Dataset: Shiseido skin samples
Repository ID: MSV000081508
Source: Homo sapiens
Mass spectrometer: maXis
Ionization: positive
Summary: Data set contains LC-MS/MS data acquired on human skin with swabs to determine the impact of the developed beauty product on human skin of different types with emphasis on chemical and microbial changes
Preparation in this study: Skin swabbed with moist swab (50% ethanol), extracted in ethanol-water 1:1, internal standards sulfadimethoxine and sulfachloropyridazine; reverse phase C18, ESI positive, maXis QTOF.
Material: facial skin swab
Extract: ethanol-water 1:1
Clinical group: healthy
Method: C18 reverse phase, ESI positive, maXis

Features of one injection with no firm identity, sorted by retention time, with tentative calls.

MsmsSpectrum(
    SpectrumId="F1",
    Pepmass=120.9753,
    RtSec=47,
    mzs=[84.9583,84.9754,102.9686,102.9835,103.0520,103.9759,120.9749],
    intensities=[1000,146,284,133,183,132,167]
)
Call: Reads as inorganic or metal-containing ion. This scan alone may not settle the call. Confidence 0.74.

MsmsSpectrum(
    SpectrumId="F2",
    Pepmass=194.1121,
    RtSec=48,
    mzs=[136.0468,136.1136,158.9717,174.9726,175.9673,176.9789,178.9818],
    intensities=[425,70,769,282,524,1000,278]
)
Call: Reads as inorganic or metal-containing ion. Confidence 0.80.

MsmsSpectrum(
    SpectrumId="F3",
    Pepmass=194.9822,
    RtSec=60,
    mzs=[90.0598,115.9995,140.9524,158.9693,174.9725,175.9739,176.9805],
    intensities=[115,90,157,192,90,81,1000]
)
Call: Reads as inorganic or metal-containing ion. Confidence 0.80.

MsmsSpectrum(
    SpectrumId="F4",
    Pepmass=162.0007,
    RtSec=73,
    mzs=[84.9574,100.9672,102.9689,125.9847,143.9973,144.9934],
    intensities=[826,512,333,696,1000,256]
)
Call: Reads as inorganic or metal-containing ion. Confidence 0.80.

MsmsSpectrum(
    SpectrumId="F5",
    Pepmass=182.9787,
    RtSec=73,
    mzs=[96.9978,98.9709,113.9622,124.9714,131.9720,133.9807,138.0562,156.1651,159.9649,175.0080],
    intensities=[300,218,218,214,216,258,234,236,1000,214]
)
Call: Reads as inorganic or metal-containing ion. This scan alone may not settle the call. Confidence 0.78.

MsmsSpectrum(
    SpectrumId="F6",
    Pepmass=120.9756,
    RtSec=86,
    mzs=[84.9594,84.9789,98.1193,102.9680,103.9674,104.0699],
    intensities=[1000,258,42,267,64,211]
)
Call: Reads as inorganic or metal-containing ion. This scan alone may not settle the call. Confidence 0.74.

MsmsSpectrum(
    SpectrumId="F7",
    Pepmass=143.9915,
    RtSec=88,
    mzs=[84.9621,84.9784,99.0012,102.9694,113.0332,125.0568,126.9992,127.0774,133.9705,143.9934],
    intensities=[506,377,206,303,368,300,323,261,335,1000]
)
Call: Reads as inorganic or metal-containing ion. This scan alone may not settle the call. Confidence 0.64.

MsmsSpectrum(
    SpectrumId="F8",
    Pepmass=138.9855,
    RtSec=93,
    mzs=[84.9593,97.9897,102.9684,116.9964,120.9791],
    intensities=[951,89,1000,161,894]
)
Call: Reads as inorganic or metal-containing ion. This scan alone may not settle the call. Confidence 0.74.

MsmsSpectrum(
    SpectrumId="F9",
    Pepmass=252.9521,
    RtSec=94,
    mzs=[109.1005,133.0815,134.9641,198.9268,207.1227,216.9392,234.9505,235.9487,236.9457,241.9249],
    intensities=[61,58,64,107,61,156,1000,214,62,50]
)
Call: Reads as inorganic or metal-containing ion. Confidence 0.80.

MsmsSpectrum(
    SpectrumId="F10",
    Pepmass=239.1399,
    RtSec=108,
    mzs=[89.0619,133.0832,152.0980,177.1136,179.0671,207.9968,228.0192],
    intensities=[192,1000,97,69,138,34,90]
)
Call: Ion formula C12H19N2O3+; adduct and structure open. This scan alone may not settle the call. Some main peaks are unassigned, so the spectrum may be mixed.

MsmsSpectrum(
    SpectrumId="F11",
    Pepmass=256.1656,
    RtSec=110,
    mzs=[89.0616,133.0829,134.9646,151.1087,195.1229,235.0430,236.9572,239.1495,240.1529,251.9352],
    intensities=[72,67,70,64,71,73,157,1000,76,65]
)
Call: Best ion formula, uncertain: C12H22N3O3+. Another ion of the same compound would help confirm this. Some main peaks are unassigned, so the spectrum may be mixed.

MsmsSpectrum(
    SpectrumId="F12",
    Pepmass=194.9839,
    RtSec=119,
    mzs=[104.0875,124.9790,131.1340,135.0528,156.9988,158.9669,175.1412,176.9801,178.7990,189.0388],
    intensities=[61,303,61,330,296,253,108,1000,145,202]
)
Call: Reads as inorganic or metal-containing ion. This scan alone may not settle the call. Confidence 0.73.

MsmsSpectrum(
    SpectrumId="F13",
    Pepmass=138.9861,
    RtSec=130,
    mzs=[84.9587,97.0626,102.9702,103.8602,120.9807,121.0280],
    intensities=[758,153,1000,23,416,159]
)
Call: Reads as inorganic or metal-containing ion. This scan alone may not settle the call. Confidence 0.67.

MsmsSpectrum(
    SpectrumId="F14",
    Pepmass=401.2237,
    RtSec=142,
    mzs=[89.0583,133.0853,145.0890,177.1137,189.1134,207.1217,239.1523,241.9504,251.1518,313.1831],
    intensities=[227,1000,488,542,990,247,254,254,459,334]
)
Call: By mass alone: 89.0583 C4H9O2+. Commonly read as 89.0583 (polyethylene glycol unit), though other structures fit.

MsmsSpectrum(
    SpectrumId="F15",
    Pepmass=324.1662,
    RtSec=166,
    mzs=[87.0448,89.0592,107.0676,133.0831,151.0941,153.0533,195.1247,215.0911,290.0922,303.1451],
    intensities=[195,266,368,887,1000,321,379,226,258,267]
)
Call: Mass differences fit C5H7NO3 to 195.1247. By mass alone: 89.0592 C4H9O2+, 87.0448 C4H7O2+. Commonly read as 89.0592 (polyethylene glycol unit), though other structures fit.

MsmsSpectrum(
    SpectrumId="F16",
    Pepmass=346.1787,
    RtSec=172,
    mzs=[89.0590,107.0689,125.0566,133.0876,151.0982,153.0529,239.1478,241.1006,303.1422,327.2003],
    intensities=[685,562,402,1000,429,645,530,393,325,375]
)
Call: By mass alone: 107.0689 C4H11O3+, 89.0590 C4H9O2+. Commonly read as 89.0590 (polyethylene glycol unit), though other structures fit.

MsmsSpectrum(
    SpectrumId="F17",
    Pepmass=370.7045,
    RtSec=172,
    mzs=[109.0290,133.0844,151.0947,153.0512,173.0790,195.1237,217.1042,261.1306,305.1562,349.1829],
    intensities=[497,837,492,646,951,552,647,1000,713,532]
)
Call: Unknown.

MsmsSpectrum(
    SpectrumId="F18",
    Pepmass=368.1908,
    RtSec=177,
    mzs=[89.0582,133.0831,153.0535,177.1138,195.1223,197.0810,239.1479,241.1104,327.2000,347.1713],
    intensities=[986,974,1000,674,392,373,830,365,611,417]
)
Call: Mass differences fit C5H7NO3 to 239.1479. By mass alone: 89.0582 C4H9O2+. Commonly read as 89.0582 (polyethylene glycol unit), though other structures fit.

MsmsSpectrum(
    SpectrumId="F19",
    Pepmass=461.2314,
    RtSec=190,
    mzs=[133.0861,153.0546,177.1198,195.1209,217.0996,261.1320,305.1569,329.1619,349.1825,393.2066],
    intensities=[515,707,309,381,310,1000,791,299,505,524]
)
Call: Not annotated.

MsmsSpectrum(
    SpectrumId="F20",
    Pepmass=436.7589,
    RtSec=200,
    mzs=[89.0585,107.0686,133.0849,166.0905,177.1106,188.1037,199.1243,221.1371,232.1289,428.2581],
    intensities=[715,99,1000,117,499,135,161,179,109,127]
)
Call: By mass alone: 107.0686 C4H11O3+, 89.0585 C4H9O2+. Commonly read as 89.0585 (polyethylene glycol unit), though other structures fit.

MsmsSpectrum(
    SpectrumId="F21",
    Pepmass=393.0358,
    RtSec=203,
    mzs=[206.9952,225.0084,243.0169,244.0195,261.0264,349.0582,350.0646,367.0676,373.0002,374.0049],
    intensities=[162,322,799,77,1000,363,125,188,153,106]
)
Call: Reads as metal adduct ion. Confidence 0.58.

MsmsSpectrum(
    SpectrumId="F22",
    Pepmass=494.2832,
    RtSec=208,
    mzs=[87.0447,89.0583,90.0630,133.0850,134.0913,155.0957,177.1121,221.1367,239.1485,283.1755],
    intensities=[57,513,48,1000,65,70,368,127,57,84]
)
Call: By mass alone: 89.0583 C4H9O2+, 87.0447 C4H7O2+. Commonly read as 89.0583 (polyethylene glycol unit), though other structures fit.

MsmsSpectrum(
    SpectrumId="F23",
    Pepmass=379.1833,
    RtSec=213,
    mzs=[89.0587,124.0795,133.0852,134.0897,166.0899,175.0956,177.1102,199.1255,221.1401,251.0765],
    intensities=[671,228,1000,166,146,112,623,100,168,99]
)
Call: By mass alone: 89.0587 C4H9O2+. Commonly read as 89.0587 (polyethylene glycol unit), though other structures fit.

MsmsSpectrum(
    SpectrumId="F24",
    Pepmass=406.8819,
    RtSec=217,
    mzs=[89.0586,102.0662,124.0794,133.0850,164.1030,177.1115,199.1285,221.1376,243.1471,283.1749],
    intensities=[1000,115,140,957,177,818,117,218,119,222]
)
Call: By mass alone: 89.0586 C4H9O2+. Commonly read as 89.0586 (polyethylene glycol unit), though other structures fit.

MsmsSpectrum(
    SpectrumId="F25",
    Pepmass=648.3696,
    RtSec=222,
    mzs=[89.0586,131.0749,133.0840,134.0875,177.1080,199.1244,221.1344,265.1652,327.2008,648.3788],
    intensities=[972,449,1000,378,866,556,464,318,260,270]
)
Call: By mass alone: 89.0586 C4H9O2+. Commonly read as 89.0586 (polyethylene glycol unit), though other structures fit.

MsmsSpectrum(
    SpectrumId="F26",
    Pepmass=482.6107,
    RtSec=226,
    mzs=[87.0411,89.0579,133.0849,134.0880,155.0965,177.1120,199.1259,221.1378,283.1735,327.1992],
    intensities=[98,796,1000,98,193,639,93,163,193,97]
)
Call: By mass alone: 89.0579 C4H9O2+. Commonly read as 89.0579 (polyethylene glycol unit), though other structures fit.

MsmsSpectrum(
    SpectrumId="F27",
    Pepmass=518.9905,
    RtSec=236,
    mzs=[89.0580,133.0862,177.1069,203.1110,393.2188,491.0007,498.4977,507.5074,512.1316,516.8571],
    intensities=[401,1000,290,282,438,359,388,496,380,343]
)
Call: By mass alone: 89.0580 C4H9O2+. Commonly read as 89.0580 (polyethylene glycol unit), though other structures fit.

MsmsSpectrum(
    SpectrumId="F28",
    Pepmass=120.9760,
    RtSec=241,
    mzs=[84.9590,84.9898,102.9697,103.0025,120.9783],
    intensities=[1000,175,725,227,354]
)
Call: Reads as inorganic or metal-containing ion. This scan alone may not settle the call. Confidence 0.78.

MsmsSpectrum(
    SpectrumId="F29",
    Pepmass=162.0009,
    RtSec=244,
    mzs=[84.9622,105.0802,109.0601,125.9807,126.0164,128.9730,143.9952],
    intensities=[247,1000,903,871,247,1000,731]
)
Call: Reads as inorganic or metal-containing ion. This scan alone may not settle the call. Confidence 0.70.

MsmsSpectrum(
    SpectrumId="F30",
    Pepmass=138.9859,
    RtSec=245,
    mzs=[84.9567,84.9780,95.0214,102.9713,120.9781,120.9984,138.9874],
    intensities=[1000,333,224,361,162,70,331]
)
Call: Reads as inorganic or metal-containing ion. This scan alone may not settle the call. Confidence 0.76.

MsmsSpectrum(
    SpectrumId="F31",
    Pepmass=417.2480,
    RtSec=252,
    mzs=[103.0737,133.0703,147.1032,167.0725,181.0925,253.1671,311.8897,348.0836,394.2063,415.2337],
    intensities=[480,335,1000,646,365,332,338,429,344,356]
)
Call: Best ion formula, uncertain: C21H37O8+. Some main peaks are unassigned, so the spectrum may be mixed.

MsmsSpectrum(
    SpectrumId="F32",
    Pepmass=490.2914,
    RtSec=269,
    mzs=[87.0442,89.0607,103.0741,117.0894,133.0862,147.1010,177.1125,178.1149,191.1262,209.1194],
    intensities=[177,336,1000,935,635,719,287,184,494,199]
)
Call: By mass alone: 89.0607 C4H9O2+, 87.0442 C4H7O2+. Commonly read as 89.0607 (polyethylene glycol unit), though other structures fit.

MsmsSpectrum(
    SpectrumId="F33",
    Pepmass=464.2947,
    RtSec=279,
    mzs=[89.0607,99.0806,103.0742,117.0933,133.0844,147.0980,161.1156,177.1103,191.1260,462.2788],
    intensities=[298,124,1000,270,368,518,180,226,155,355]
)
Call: By mass alone: 89.0607 C4H9O2+. Commonly read as 89.0607 (polyethylene glycol unit), though other structures fit.

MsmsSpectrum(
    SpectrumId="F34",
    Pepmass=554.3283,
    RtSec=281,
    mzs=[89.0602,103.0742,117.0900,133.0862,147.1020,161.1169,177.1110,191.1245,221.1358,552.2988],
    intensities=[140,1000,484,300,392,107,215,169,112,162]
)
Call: By mass alone: 89.0602 C4H9O2+.
